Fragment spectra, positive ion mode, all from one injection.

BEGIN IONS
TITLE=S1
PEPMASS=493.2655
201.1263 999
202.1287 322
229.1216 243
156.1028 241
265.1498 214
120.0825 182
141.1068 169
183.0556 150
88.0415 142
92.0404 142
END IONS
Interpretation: Best ion formula, uncertain: C24H37N4O7+. (p = 0.57). RT 3.9 min.
Possible structures for C24H36N4O7 [M+H]+ (probability): Asp-Leu-Phe-Val, CC(C)CC(NC(=O)C(N)CC(=O)O)C(=O)NC(Cc1ccccc1)C(=O)NC(C(=O)O)C(C)C: 0.20 | other: 0.80

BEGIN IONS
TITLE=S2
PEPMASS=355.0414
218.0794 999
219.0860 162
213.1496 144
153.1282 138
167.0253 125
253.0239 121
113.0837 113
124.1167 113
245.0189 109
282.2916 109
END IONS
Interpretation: Formula: undetermined. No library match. RT 6.9 min.

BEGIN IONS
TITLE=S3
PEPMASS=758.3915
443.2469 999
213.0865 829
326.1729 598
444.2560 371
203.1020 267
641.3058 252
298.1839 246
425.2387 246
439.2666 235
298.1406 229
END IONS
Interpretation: Formula: undetermined. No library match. RT 3.9 min.

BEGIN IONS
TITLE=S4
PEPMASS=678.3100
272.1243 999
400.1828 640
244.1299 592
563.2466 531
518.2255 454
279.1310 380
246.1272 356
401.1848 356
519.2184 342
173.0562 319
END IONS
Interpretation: Formula: undetermined. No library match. RT 3.2 min.

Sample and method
Source given for the study: Homo sapiens
MS platform: maXis
Preparation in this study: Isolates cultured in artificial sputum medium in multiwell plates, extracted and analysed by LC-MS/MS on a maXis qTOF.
Material: culture
Medium: artificial sputum medium
Study: CF Strains ASM Media
